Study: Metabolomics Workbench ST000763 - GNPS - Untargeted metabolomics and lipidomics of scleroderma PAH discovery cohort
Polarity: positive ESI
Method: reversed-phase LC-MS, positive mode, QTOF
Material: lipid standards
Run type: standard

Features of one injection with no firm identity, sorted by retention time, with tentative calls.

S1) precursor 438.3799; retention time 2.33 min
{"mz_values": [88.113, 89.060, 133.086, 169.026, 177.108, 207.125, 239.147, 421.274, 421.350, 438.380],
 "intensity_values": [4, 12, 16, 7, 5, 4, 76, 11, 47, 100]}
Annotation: Composition C23H52NO6+; not identified further. This scan alone may not settle the call.

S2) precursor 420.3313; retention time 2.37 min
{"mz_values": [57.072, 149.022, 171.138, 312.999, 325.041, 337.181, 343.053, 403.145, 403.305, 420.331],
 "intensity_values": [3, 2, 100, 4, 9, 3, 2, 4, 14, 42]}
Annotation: Candidate ion formulas, none certain: C22H46NO6+, score 0.42. Precursor loses NH3 to 403.305.

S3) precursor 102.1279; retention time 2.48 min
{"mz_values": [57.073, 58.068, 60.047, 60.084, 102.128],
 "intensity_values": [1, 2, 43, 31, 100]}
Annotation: Tentative composition C6H16N+.

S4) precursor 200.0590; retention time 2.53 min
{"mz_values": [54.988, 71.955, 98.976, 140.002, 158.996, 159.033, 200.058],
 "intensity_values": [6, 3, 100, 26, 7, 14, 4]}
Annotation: Reads as calcium adduct ion (CaC7H14NO3+). Confidence 0.58.

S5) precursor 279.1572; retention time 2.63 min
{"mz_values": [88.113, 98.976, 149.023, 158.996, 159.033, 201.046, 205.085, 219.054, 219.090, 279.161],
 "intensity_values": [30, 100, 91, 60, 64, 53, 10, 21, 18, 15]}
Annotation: Reads as calcium adduct ion (CaC10H27N2O4+). Confidence 0.73.

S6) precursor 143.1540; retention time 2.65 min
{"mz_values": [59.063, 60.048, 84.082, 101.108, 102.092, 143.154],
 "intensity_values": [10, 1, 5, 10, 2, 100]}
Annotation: Likely formula C8H18N2 ([M+H]+, ion C8H19N2+).

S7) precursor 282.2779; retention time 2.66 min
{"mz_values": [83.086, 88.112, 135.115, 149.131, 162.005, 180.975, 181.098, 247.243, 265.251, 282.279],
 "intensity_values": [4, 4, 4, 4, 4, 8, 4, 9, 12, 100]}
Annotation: A weak lead: FA 18:1 amide, C18H35NO, [M+H]+.

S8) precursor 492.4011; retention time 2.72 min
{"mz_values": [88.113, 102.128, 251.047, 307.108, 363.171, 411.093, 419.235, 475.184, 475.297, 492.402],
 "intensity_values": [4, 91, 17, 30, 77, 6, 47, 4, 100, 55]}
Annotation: Composition C28H55NNaO4+; not identified further. This ion alone may not settle the call. Much of the strong signal is not assigned to this ion.

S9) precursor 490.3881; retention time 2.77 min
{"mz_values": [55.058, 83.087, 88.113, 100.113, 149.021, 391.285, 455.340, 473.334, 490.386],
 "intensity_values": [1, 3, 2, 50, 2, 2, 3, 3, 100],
 "annotation": ["", "", "C5H14N+", "C6H14N+", "", "", "", "", "C30H52NO4+ (precursor)"]}
Annotation: Likely formula C30H51NO4 ([M+H]+, ion C30H52NO4+). Confidence 0.87.

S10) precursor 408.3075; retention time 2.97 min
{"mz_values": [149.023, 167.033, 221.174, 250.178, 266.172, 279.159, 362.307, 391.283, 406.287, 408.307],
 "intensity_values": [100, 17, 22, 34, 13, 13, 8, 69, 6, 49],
 "annotation": ["C8H5O3+", "C8H7O4+", "C11H25O4+", "", "", "C16H23O4+", "C23H40NO2+ loss of CH2O2", "C24H39O4+ loss of NH3", "", "C24H42NO4+ (precursor)"]}
Annotation: Likely formula C24H38O4 ([M+NH4]+, ion C24H42NO4+). Likely class: Benzene and substituted derivatives. Confidence 0.87.
Chance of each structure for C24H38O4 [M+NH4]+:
- Bis(2-ethylhexyl) terephthalate, CCCCC(CC)COC(=O)c1ccc(C(=O)OCC(CC)CCCC)cc1 (30%)
- bis(2-ethylhexyl) benzene-1,3-dicarboxylate, CCCCC(CC)COC(=O)c1cccc(C(=O)OCC(CC)CCCC)c1 (9%)
- dioctyl benzene-1,4-dicarboxylate, CCCCCCCCOC(=O)c1ccc(C(=O)OCCCCCCCC)cc1 (6%)
- bis(6-methylheptyl) benzene-1,3-dicarboxylate, CC(C)CCCCCOC(=O)c1cccc(C(=O)OCCCCCC(C)C)c1 (4%)
- dioctyl benzene-1,3-dicarboxylate, CCCCCCCCOC(=O)c1cccc(C(=O)OCCCCCCCC)c1 (4%)
- none of these (47%)

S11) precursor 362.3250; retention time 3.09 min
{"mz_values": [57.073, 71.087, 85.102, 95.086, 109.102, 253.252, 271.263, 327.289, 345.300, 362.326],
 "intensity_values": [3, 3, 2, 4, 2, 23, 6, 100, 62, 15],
 "annotation": ["", "", "", "", "", "C17H33O+", "C17H35O2+ loss of C3H9NO2", "C20H39O3+ loss of H2O + NH3", "C20H41O4+ loss of NH3", "C20H44NO4+ (precursor)"]}
Annotation: Likely the lipid MG 17:0 (C20H40O4, [M+NH4]+). Confidence 0.83.

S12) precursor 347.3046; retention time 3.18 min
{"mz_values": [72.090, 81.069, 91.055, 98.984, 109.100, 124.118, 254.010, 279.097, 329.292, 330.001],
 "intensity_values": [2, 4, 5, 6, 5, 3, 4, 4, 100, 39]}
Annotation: Tentative composition C20H44O2P+. This scan alone may not settle the call.

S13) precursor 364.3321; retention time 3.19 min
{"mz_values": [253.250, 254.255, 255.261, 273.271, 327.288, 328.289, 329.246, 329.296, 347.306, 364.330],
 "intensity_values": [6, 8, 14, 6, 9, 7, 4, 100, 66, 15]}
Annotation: Candidate ion formulas, none certain: C22H42N3O+, score 0.97. Top candidate: [M+H]+ of C22H41N3O. If C22H42N3O+: assigned ions: 347.306 C22H39N2O+, 329.296 C22H37N2+. Precursor loses NH3 to 347.306, H2O + NH3 to 329.296.

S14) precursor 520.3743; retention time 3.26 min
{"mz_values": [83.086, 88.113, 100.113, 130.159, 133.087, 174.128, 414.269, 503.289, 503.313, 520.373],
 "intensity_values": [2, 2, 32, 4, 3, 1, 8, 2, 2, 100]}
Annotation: Tentative composition C27H55NO6P+. This scan alone may not settle the call.

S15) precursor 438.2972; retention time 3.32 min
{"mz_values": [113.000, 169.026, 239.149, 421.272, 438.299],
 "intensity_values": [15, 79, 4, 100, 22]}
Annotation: Candidate ion formulas, none certain: C21H45NO6P+, score 0.83. If C21H45NO6P+: main product ions: 421.272 C21H42O6P+, 169.026 C4H10O5P+, 113.000 CH6O4P+. Precursor loses NH3 to 421.272.

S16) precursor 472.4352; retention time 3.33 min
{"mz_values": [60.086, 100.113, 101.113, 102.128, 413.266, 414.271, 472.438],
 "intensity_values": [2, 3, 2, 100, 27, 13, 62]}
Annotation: Candidate ion formulas, none certain: C28H58NO4+, score 0.72. Low-mass fragments fit 102.128 C6H16N+.

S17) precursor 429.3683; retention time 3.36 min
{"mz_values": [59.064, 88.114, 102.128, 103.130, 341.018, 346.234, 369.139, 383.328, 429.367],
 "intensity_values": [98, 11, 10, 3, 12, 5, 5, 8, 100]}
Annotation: Composition C24H49N2O4+; not identified further. This ion alone may not settle the call.

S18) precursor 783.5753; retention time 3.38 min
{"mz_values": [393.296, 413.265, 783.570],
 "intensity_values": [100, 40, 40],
 "annotation": ["C22H42NaO4+", "C24H38NaO4+", "C46H80NaO8+ (precursor)"]}
Annotation: Likely formula C46H80O8 ([M+Na]+, ion C46H80NaO8+). Confidence 0.83.

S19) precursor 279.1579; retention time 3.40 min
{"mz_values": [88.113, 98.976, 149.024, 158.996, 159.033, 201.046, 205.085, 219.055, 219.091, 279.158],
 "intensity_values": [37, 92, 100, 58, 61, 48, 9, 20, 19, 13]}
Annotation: Reads as calcium adduct ion (CaC10H27N2O4+). Confidence 0.73.

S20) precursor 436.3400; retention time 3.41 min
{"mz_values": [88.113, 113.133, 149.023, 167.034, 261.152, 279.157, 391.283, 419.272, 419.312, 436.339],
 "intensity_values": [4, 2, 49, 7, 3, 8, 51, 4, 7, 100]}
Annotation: Candidate ion formulas, none certain: C24H47NNaO4+, score 0.09. Precursor loses NH3 to 419.312, C2H7N to 391.283.

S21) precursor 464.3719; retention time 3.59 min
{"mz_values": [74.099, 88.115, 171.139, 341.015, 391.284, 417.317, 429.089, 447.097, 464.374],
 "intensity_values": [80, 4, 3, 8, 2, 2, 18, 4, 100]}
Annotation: Tentative composition C28H50NO4+. This scan alone may not settle the call.

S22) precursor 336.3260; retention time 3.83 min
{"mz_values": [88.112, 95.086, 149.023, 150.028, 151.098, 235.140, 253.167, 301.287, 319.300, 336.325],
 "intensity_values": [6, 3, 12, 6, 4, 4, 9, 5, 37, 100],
 "annotation": ["C5H14N+", "C7H11+", "", "", "", "", "", "", "C22H39O+ loss of NH3", "C22H42NO+ (precursor)"]}
Annotation: Tentative composition C22H42NO+. Confidence 0.79.

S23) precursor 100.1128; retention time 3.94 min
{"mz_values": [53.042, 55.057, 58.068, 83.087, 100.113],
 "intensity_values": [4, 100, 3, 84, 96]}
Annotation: Composition C6H14N+; not identified further.

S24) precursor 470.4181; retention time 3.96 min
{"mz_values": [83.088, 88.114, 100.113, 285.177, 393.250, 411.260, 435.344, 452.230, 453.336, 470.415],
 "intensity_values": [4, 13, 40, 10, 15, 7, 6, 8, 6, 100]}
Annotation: Low-mass fragments fit 100.113 C6H14N+.

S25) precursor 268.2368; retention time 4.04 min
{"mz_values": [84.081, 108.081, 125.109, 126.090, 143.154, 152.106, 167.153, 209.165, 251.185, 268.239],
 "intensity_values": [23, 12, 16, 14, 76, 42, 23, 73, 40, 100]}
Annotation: Low-mass fragments fit 167.153 C10H19N2+, 143.154 C8H19N2+, 108.081 C7H10N+.

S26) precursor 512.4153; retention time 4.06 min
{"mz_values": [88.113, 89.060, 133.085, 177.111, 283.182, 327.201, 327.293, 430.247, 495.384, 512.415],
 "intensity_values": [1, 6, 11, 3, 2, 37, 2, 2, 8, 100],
 "annotation": ["", "C4H9O2+", "", "C8H17O4+", "", "C14H31O8+", "", "", "", "C26H58NO8+ (precursor)"]}
Annotation: Tentative composition C26H58NO8+. This scan alone may not settle the call. Confidence 0.78.
Chance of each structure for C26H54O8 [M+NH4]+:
- Dodecylheptaglycol, CCCCCCCCCCCCOCCOCCOCCOCCOCCOCCOCCO (11%)
- CCCCCCCCCCC(C)OCCOCCOCCOCCOCCOCCOCCO (in silico) (3%)
- none of these (86%)

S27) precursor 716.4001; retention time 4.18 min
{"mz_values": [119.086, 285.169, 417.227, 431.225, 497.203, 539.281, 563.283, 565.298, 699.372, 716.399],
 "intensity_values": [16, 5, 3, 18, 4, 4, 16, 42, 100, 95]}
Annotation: Precursor loses NH3 to 699.372. Low-mass fragments fit 119.086 C9H11+.

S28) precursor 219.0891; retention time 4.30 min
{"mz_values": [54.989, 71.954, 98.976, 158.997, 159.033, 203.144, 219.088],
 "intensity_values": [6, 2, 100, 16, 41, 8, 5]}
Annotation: Reads as metal adduct ion. Confidence 0.71.

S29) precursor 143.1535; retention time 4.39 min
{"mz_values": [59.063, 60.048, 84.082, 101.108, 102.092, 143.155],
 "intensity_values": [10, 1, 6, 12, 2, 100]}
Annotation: Likely formula C8H18N2 ([M+H]+, ion C8H19N2+).

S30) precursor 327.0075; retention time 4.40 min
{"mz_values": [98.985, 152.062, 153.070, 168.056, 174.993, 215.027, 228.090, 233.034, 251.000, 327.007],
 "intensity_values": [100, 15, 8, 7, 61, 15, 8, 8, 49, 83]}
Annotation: Likely formula C9H18Cl3O4P ([M+H]+, ion C9H19Cl3O4P+).

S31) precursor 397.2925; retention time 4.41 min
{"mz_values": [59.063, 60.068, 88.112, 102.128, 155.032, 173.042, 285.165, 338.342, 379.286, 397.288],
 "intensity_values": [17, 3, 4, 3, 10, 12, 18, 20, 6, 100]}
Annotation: Low-mass fragments fit 102.128 C6H16N+, 88.112 C5H14N+.

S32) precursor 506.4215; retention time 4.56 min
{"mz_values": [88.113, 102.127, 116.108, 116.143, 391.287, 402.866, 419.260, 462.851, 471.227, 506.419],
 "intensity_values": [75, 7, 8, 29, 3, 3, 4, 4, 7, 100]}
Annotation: Low-mass fragments fit 116.143 C7H18N+, 116.108 C6H14NO+, 102.127 C6H16N+.

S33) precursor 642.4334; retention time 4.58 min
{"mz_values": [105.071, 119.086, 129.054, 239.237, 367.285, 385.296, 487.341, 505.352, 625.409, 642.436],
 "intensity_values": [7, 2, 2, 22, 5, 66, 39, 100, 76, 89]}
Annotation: Candidate ion formulas, none certain: C38H60NO7+, score 0.36. Precursor loses NH3 to 625.409. Low-mass fragments fit 105.071 C8H9+.

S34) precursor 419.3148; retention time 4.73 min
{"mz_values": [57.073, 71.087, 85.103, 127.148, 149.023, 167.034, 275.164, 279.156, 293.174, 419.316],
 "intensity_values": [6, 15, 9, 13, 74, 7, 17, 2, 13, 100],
 "annotation": ["", "", "", "C9H19+", "C8H5O3+", "C8H7O4+", "C17H23O3+", "", "C17H25O4+", "C26H43O4+ (precursor)"]}
Annotation: Likely Diisononyl phthalate, CC(C)CCCCCCOC(=O)c1ccccc1C(=O)OCCCCCCC(C)C or a close isomer (C26H42O4, [M+H]+). Likely class: Benzene and substituted derivatives. Confidence 0.76.
Chance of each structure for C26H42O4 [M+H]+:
- Diisononyl phthalate, CC(C)CCCCCCOC(=O)c1ccccc1C(=O)OCCCCCCC(C)C (76%)
- Bis(3,5,5-trimethylhexyl) phthalate, CC(CCOC(=O)c1ccccc1C(=O)OCCC(C)CC(C)(C)C)CC(C)(C)C (8%)
- none of these (16%)
